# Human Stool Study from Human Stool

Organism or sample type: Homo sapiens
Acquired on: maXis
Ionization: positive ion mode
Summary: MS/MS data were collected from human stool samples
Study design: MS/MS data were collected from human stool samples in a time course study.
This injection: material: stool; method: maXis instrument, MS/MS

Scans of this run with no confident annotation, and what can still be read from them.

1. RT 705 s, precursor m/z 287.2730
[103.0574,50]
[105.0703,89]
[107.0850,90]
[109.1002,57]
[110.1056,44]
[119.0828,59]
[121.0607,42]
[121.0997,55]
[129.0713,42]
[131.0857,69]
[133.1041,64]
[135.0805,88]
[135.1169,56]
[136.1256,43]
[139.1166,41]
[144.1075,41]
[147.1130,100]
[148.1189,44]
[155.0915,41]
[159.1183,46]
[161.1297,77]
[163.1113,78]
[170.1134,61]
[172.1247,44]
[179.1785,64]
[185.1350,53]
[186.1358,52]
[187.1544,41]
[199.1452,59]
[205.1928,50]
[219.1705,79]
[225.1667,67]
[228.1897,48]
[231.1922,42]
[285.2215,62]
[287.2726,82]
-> Ion formula probably C21H35+. Much of the strong signal is not assigned to this ion.

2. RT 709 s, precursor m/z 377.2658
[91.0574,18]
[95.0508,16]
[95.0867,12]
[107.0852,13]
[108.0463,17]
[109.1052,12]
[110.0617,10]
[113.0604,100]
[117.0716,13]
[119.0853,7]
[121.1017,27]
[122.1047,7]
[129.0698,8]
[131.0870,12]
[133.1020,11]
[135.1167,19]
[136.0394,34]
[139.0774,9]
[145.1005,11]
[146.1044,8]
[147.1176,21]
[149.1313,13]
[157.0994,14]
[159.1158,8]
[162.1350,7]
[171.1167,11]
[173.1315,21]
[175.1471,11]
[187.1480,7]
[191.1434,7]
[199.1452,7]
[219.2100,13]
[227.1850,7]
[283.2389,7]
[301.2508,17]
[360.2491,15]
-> Fragments with one fitting formula: 171.1167 C13H15+, 147.1176 C11H15+, 135.1167 C10H15+, 133.1020 C10H13+, 129.0698 C10H9+, 121.1017 C9H13+, 119.0853 C9H11+, 113.0604 C6H9O2+, 107.0852 C8H11+, 95.0867 C7H11+.

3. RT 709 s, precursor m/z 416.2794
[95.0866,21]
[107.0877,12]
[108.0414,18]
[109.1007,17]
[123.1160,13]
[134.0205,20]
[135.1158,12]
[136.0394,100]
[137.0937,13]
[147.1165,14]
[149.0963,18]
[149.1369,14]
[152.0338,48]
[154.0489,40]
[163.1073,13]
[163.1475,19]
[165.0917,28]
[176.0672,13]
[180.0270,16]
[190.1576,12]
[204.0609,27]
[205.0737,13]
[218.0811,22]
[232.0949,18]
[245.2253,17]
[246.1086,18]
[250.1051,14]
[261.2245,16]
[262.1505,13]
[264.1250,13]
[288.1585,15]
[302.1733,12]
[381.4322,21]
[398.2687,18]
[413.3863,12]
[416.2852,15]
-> Ion formula probably C25H38NO4+. (p = 0.67).
Peak assignments: 95.0866 = C7H11+; 109.1007 = C8H13+; 123.1160 = C9H15+; 135.1158 = C10H15+; 147.1165 = C11H15+; 149.0963 = C10H13O+; 152.0338 = C7H6NO3+; 154.0489 = C7H8NO3+; 163.1475 = C12H19+; 165.0917 = C10H13O2+; 190.1576 = C13H20N+; 218.0811 = C12H12NO3+; 245.2253 = C18H29+; 264.1250 = C14H18NO4+; 288.1585 = C17H22NO3+; 302.1733 = C18H24NO3+; 398.2687 = C25H36NO3+ loss of H2O

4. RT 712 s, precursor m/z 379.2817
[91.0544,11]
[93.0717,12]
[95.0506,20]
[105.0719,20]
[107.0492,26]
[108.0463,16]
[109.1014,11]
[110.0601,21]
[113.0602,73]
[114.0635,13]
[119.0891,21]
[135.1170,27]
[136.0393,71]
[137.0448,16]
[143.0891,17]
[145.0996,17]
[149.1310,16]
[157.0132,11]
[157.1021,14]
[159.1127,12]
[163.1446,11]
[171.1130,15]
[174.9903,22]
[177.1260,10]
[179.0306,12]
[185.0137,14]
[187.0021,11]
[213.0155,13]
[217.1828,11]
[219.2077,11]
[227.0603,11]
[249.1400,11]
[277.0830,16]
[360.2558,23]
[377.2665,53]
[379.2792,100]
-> Fragments with one fitting formula: 157.1021 C12H13+, 135.1170 C10H15+, 109.1014 C8H13+, 91.0544 C7H7+.

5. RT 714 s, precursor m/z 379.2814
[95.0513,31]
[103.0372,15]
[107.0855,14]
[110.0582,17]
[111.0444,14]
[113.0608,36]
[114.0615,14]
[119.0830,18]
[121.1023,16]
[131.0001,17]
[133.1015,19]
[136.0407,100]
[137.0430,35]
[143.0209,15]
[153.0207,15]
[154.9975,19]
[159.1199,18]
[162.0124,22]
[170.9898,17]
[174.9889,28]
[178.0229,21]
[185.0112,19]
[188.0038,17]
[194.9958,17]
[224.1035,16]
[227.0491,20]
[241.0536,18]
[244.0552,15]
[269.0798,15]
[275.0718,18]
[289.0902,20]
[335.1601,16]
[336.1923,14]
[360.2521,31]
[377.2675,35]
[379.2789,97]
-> Fragments with one fitting formula: 133.1015 C10H13+, 121.1023 C9H13+, 113.0608 C6H9O2+, 107.0855 C8H11+.

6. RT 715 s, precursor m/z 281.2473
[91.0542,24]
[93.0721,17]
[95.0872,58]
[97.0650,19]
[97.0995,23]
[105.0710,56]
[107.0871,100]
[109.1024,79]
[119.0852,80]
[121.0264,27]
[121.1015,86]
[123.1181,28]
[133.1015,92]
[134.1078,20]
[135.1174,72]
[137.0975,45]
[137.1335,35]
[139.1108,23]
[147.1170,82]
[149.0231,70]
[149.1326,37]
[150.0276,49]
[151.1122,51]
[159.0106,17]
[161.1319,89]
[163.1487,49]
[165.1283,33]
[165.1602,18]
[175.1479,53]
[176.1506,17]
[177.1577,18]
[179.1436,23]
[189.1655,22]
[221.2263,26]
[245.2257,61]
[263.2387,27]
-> Composition C18H33O2+; not identified further. Class: Fatty Acyls. (p = 1.00).
Peak assignments: 91.0542 = C7H7+; 97.0650 = C6H9O+; 105.0710 = C8H9+; 109.1024 = C8H13+; 119.0852 = C9H11+; 121.1015 = C9H13+; 123.1181 = C9H15+; 133.1015 = C10H13+; 135.1174 = C10H15+; 137.1335 = C10H17+; 139.1108 = C9H15O+; 147.1170 = C11H15+; 149.1326 = C11H17+; 151.1122 = C10H15O+; 163.1487 = C12H19+; 165.1283 = C11H17O+; 179.1436 = C12H19O+; 221.2263 = C16H29+ loss of C2H4O2; 245.2257 = C18H29+ loss of 2 H2O; 263.2387 = C18H31O+ loss of H2O

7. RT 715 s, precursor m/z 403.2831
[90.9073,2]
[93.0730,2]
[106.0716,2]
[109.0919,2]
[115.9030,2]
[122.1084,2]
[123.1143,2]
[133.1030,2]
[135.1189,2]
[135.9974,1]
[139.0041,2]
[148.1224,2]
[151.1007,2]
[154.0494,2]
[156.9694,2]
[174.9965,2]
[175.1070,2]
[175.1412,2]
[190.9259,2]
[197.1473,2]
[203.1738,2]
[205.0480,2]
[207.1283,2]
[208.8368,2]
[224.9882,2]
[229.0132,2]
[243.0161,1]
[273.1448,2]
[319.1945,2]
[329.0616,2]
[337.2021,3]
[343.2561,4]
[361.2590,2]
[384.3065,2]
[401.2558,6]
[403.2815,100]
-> Ion formula probably C25H39O4+. A better scan would help confirm this.

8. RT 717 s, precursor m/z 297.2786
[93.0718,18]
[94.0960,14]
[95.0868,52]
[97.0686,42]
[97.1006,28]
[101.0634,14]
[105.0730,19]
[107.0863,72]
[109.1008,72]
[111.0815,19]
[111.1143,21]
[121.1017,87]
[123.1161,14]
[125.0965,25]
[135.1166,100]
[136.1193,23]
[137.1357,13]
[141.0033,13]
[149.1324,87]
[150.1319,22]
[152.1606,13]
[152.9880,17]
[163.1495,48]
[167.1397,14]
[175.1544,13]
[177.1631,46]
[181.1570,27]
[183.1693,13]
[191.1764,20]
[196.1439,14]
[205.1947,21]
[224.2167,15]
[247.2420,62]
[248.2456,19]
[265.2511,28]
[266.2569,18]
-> Tentatively the lipid FA 18:1 methyl ester (C19H36O2, [M+H]+). (p = 0.55).
Peak assignments: 95.0868 = C7H11+; 97.1006 = C7H13+; 107.0863 = C8H11+; 109.1008 = C8H13+; 111.0815 = C7H11O+; 121.1017 = C9H13+; 123.1161 = C9H15+; 125.0965 = C8H13O+; 135.1166 = C10H15+; 149.1324 = C11H17+; 247.2420 = C18H31+ loss of CH6O2; 265.2511 = C18H33O+ loss of CH4O

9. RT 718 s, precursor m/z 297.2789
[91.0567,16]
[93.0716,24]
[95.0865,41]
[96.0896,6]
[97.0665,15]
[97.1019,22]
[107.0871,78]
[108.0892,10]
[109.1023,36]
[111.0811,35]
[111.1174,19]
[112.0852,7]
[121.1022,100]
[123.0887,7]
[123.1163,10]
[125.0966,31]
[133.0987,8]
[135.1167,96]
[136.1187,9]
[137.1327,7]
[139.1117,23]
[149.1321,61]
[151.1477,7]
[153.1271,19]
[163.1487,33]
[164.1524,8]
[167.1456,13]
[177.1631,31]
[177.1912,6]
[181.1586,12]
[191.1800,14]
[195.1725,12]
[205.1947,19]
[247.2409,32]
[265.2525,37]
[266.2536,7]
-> Tentatively the lipid FA 18:1 methyl ester (C19H36O2, [M+H]+). (p = 0.56).
Peak assignments: 95.0865 = C7H11+; 97.1019 = C7H13+; 109.1023 = C8H13+; 111.0811 = C7H11O+; 111.1174 = C8H15+; 121.1022 = C9H13+; 123.1163 = C9H15+; 125.0966 = C8H13O+; 135.1167 = C10H15+; 137.1327 = C10H17+; 139.1117 = C9H15O+; 149.1321 = C11H17+; 151.1477 = C11H19+; 153.1271 = C10H17O+; 163.1487 = C12H19+; 181.1586 = C12H21O+; 247.2409 = C18H31+ loss of CH6O2; 265.2525 = C18H33O+ loss of CH4O

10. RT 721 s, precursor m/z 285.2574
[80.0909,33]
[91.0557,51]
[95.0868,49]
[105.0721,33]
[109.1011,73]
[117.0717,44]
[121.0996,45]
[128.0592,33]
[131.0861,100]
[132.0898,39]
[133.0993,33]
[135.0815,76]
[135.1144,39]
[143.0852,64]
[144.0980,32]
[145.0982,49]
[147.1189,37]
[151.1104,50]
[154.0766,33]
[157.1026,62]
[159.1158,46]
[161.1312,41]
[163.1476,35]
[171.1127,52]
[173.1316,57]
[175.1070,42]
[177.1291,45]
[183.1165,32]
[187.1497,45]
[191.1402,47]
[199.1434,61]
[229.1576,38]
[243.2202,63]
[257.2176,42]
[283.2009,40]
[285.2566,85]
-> Ion formula probably C21H33+. Much of the strong signal is not assigned to this ion.

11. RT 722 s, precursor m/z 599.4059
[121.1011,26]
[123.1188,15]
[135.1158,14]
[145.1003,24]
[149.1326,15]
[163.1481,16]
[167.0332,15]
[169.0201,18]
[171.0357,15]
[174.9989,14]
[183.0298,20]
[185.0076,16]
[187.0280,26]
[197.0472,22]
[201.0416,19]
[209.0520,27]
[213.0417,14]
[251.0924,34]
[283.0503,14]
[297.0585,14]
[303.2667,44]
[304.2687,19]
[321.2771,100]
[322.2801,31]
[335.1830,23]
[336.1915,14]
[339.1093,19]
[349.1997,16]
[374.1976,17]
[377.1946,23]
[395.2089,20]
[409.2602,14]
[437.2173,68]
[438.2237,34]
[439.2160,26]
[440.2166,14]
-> Fragments with one fitting formula: 163.1481 C12H19+, 149.1326 C11H17+, 121.1011 C9H13+.

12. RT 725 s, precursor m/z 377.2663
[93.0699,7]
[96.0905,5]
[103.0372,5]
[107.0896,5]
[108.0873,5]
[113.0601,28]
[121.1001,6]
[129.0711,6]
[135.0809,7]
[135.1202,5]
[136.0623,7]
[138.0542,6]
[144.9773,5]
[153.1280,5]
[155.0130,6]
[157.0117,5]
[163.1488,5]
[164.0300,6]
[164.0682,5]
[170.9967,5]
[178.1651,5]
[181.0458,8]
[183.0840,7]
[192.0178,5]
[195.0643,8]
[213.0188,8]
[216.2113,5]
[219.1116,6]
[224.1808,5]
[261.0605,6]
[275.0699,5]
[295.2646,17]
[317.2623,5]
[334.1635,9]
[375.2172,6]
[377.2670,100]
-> Fragments with one fitting formula: 163.1488 C12H19+, 153.1280 C10H17O+, 129.0711 C10H9+, 93.0699 C7H9+.

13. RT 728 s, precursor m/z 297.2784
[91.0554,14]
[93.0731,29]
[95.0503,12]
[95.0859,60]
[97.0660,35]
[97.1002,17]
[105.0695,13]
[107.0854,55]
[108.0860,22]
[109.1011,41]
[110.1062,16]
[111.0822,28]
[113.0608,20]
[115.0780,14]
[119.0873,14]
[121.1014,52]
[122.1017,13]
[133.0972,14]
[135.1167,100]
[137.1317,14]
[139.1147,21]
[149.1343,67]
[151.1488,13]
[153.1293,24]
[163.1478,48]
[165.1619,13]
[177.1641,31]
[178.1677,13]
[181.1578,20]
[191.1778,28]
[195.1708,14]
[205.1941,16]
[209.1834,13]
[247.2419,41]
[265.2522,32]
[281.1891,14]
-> Tentatively the lipid FA 18:1 methyl ester (C19H36O2, [M+H]+). (p = 0.55).
Peak assignments: 91.0554 = C7H7+; 95.0503 = C6H7O+; 95.0859 = C7H11+; 97.0660 = C6H9O+; 97.1002 = C7H13+; 105.0695 = C8H9+; 107.0854 = C8H11+; 109.1011 = C8H13+; 113.0608 = C6H9O2+; 121.1014 = C9H13+; 135.1167 = C10H15+; 137.1317 = C10H17+; 151.1488 = C11H19+; 163.1478 = C12H19+; 181.1578 = C12H21O+; 247.2419 = C18H31+ loss of CH6O2; 265.2522 = C18H33O+ loss of CH4O

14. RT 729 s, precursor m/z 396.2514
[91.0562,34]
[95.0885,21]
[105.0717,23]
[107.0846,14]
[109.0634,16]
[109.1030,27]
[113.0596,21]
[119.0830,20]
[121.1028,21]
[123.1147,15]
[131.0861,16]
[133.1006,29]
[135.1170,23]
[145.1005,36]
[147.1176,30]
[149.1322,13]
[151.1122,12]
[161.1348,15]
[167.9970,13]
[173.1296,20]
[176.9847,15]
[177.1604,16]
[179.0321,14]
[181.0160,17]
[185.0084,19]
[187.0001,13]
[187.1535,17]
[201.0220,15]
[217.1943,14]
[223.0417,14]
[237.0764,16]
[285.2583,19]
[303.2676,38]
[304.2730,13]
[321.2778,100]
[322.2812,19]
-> Fragments with one fitting formula: 149.1322 C11H17+, 147.1176 C11H15+, 135.1170 C10H15+, 131.0861 C10H11+.

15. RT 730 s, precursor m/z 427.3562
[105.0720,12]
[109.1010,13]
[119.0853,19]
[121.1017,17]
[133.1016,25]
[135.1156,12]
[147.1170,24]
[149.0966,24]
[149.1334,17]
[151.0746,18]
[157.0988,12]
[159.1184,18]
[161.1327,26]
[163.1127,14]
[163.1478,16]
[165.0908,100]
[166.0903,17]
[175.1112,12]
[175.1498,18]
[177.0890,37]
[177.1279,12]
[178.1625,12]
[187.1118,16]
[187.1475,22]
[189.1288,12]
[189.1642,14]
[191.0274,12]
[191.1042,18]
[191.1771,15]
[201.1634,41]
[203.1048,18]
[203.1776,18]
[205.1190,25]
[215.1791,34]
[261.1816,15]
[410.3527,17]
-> Ion formula probably C29H47O2+. A better scan would help confirm this. (p = 0.86).
Peak assignments: 109.1010 = C8H13+; 119.0853 = C9H11+; 121.1017 = C9H13+; 133.1016 = C10H13+; 135.1156 = C10H15+; 147.1170 = C11H15+; 149.0966 = C10H13O+; 149.1334 = C11H17+; 151.0746 = C9H11O2+; 161.1327 = C12H17+; 163.1127 = C11H15O+; 163.1478 = C12H19+; 165.0908 = C10H13O2+; 175.1112 = C12H15O+; 177.1279 = C12H17O+; 187.1118 = C13H15O+; 187.1475 = C14H19+; 189.1288 = C13H17O+; 189.1642 = C14H21+; 201.1634 = C15H21+; 215.1791 = C16H23+

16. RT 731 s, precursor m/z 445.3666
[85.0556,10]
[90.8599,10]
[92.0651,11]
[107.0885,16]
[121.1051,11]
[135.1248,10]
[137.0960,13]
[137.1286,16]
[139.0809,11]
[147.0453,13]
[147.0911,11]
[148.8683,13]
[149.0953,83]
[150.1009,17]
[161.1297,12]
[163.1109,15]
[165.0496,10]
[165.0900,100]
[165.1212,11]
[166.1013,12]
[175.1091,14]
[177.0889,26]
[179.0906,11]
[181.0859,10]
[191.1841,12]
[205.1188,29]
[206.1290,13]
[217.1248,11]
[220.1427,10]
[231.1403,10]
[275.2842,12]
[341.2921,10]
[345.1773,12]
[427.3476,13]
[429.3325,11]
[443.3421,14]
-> Ion formula probably C29H49O3+. Much of the strong signal is not assigned to this ion.
